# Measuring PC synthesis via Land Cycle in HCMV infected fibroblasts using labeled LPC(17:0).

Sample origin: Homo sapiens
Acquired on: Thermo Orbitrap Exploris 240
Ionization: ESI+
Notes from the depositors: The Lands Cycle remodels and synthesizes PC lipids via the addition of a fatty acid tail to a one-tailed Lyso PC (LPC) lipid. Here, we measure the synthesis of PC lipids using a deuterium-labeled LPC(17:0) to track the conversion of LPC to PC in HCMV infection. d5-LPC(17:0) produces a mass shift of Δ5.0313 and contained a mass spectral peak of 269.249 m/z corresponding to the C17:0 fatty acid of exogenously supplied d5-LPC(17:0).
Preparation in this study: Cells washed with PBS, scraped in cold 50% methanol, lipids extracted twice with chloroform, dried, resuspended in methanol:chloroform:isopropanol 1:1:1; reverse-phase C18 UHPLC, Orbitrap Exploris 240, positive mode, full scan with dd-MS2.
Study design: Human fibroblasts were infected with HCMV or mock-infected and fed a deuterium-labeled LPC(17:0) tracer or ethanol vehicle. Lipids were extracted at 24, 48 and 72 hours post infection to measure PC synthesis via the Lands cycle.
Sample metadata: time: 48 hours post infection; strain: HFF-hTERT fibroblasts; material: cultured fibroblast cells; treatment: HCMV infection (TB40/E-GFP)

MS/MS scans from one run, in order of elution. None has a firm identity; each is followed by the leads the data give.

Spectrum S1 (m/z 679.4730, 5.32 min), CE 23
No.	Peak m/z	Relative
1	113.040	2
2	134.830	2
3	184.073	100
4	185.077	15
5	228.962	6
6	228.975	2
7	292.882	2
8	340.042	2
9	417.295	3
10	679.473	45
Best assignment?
Ion formula probably C35H69NO9P+. What was isolated is the M+1 isotope of that ion.

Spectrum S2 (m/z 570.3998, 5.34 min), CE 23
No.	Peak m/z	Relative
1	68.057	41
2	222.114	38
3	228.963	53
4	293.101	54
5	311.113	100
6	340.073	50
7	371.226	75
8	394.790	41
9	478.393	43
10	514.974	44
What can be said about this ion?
Ion formula probably C31H56NO8+. Some main peaks are unassigned, so the spectrum may be mixed.

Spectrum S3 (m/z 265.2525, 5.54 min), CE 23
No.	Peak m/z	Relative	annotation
1	210.822	7
2	247.243	9	C18H31+ (H2O lost)
3	265.253	100	C18H33O+ precursor
Which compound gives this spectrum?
The ion is C18H33O+. A better scan would help confirm this.

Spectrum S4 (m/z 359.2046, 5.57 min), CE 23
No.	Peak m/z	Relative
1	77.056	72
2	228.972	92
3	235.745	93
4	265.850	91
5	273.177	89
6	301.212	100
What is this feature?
Ion formula probably C21H28NO4+. What was isolated is the M+1 isotope of that ion. The spectrum may be mixed.

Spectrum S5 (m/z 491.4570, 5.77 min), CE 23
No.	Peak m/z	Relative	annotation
1	86.932	3
2	150.107	3
3	154.123	44	C9H16NO+
4	171.149	100	C9H19N2O+
5	184.864	3
6	202.089	5
7	219.793	3
8	239.745	3
9	474.428	6
10	491.456	22	C31H59N2O2+ precursor
Identity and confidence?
C31H59N2O2+; most likely C31H58N2O2 as [M+H]+. No structure assigned.

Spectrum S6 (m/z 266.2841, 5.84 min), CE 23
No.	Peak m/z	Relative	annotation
1	83.086	2	C6H11+
2	95.086	2	C7H11+
3	109.101	2	C8H13+
4	228.969	2
5	266.284	100	C18H36N+ precursor
Best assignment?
The ion is C18H36N+.

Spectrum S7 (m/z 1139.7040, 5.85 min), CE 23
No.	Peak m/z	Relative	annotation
1	135.140	22
2	166.022	23
3	228.971	28
4	250.254	46	C17H32N+
5	488.487	31
6	506.493	100	C33H64NO2+
7	596.099	24
8	663.576	29	C38H79O8+
9	668.546	52	C39H74NO7+
10	726.267	22	C29H46N2O19+•
Best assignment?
C56H103N2O21+; most likely C56H102N2O21 as [M+H]+. No structure assigned.
Possible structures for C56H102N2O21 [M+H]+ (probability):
- GM3 d20:1/13:0, CCCCCCCCCCCCCCCC=CC(O)C(COC1OC(CO)C(OC2OC(CO)C(O)C(OC3(C(=O)O)CC(O)C(NC(C)=O)C(C(O)C(O)CO)O3)C2O)C(O)C1O)NC(=O)CCCCCCCCCCCC (0.20)
- GM3 d18:1/15:0, CCCCCCCCCCCCCC=CC(O)C(COC1OC(CO)C(OC2OC(CO)C(O)C(OC3(C(=O)O)CC(O)C(NC(C)=O)C(C(O)C(O)CO)O3)C2O)C(O)C1O)NC(=O)CCCCCCCCCCCCCC (0.06)
- none of these (0.74)

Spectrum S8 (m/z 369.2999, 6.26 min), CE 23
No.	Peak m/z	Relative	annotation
1	57.070	13	C4H9+
2	67.054	1
3	81.070	6	C6H9+
4	99.081	4	C6H11O+
5	109.101	3	C8H13+
6	127.112	26	C8H15O+
7	155.143	1	C10H19O+
8	202.078	2
9	225.185	1
10	369.300	100	C22H41O4+ precursor
What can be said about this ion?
Ion formula probably C22H41O4+.

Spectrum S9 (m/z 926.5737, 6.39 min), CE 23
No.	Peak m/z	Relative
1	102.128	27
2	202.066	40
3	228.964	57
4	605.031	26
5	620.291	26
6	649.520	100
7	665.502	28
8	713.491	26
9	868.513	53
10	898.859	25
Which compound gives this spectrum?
Ion formula probably C49H85NO13P+. A better scan would help confirm this.

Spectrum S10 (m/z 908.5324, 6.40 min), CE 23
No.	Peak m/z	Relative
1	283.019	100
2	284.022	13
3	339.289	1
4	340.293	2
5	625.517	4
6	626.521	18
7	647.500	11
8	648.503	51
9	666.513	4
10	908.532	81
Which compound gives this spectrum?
Lipid PI 38:5 (C47H81O13P, [M+Na]+); chains and positions are not fixed. What was isolated is the M+1 isotope of that ion.

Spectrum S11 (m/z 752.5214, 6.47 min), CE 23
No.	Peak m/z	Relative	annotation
1	184.073	100	C5H15NO4P+
2	185.077	2
3	752.513	14
Identity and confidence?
C42H75NO8P+; most likely C42H74NO8P as [M+H]+. No structure assigned. Likely class: Glycerophospholipids.

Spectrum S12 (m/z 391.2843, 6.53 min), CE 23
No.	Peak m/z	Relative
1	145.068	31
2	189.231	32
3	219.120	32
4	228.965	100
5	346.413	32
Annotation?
Ion formula probably C24H39O4+. Another ion of the same compound would help confirm this. Some main peaks are unassigned, so the spectrum may be mixed.

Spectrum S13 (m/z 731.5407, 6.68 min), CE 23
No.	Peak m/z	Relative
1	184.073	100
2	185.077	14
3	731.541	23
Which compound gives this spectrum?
Likely the lipid PC 32:2 (C40H76NO8P, [M+H]+). What was isolated is the M+1 isotope of that ion.

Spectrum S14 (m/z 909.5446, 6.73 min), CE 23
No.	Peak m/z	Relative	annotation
1	283.019	100	C6H13NaO9P+
2	284.022	25
3	285.023	18
4	341.305	4	C21H41O3+
5	627.534	3
6	628.536	7
7	629.541	19
8	649.515	9
9	650.519	15
10	651.524	60
Which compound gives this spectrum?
Tentatively the lipid PI 38:4 (C47H83O13P, [M+Na]+).

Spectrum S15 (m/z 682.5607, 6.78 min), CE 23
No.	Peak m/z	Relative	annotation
1	162.956	4
2	252.269	4
3	256.264	2
4	264.268	100	C18H34N+
5	282.279	5	C18H36NO+
6	490.498	7	C33H64NO+
7	502.498	31	C34H64NO+
8	504.514	9	C34H66NO+
9	520.508	18	C34H66NO2+
10	682.560	77	C40H76NO7+ precursor
Identity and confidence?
Likely the lipid HexCer 34:1;O2 (C40H77NO8, [M+H-H2O]+).
